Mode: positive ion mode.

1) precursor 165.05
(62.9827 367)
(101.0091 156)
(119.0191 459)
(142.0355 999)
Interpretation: Likely magnesium adduct ion: MgC6H9N2O2+. A better scan would help confirm this. Confidence 0.90. Observed at 20.3 min.

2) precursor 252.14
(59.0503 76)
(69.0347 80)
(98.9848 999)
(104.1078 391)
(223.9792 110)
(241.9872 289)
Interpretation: By mass alone: 104.1078 C5H14NO+, 69.0347 C4H5O+, 59.0503 C3H7O+. Often a marker: 104.1078 (choline); isomers are possible. No formula scored well. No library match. Observed at 20.3 min.

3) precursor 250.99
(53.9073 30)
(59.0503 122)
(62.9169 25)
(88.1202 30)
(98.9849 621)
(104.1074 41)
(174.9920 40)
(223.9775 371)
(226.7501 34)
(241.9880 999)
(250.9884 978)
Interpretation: Likely inorganic or metal-containing ion. Confidence 0.80. Observed at 19.7 min.

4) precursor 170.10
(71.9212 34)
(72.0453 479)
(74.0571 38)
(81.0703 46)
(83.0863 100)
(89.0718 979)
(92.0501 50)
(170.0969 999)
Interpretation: By mass alone: 83.0863 C6H11+. No formula scored well. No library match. Observed at 20.3 min.

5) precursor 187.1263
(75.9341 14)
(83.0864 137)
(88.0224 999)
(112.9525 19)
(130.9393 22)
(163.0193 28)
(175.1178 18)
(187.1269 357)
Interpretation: By mass alone: 83.0864 C6H11+. No formula scored well. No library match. Observed at 19.7 min.

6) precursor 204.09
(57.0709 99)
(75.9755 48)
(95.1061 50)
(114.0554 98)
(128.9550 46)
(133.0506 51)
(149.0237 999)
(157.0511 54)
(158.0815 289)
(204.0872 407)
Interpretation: By mass alone: 57.0709 C4H9+. No formula scored well. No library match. Observed at 19.9 min.

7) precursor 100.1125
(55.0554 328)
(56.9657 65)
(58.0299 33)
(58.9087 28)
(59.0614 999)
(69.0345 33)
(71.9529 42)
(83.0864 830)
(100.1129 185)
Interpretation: By mass alone: 83.0864 C6H11+, 55.0554 C4H7+. No formula scored well. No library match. Observed at 19.8 min.

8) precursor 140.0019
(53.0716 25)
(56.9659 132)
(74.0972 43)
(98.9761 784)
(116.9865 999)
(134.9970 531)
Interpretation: Likely inorganic or metal-containing ion. Confidence 0.80. Observed at 19.8 min.

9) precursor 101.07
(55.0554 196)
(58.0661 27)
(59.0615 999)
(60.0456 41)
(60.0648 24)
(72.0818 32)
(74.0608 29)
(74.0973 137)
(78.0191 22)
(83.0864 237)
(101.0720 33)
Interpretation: By mass alone: 59.0615 C2H7N2+. No formula scored well. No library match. Observed at 19.8 min.

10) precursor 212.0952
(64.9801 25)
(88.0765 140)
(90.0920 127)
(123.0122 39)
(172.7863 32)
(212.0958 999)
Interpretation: By mass alone: 90.0920 C4H12NO+, 88.0765 C4H10NO+. No formula scored well. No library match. Observed at 20.1 min.

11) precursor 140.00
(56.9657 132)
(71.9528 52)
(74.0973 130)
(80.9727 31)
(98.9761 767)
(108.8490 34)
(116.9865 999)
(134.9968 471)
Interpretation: Likely inorganic or metal-containing ion. Confidence 0.80. Observed at 20.2 min.

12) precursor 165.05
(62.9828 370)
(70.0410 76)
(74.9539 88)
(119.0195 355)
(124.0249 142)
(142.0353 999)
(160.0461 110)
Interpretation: Likely magnesium adduct ion: MgC6H9N2O2+. A better scan would help confirm this. Confidence 0.89. Observed at 19.8 min.

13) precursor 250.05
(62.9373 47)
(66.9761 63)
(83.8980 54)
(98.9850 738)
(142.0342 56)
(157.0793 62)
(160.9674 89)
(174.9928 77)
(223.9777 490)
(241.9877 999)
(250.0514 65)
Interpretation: Likely inorganic or metal-containing ion. Confidence 0.80. Observed at 19.6 min.

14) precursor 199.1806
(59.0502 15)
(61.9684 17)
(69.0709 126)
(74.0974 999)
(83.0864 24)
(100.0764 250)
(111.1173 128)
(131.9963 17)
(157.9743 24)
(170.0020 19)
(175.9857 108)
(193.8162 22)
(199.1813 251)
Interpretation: By mass alone: 111.1173 C8H15+, 100.0764 C5H10NO+, 74.0974 C4H12N+, 69.0709 C5H9+. No formula scored well. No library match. Observed at 19.8 min.

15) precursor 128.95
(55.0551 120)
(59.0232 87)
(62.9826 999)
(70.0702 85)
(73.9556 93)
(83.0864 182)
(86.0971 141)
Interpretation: No formula scored well. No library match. Observed at 20.3 min.

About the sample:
Organism: Rhodospirillales_bacterium
Instrument: Q Exactive
Preparation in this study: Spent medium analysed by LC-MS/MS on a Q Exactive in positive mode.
Treatment: bacterial isolate incubation in plant exudates
Material: spent medium
Strain: URHD0017
Method: Q Exactive, positive mode, LC-MS/MS
Study: Avena isolates exudates uptake
Tags: Avena, isolates, exudates, uptake
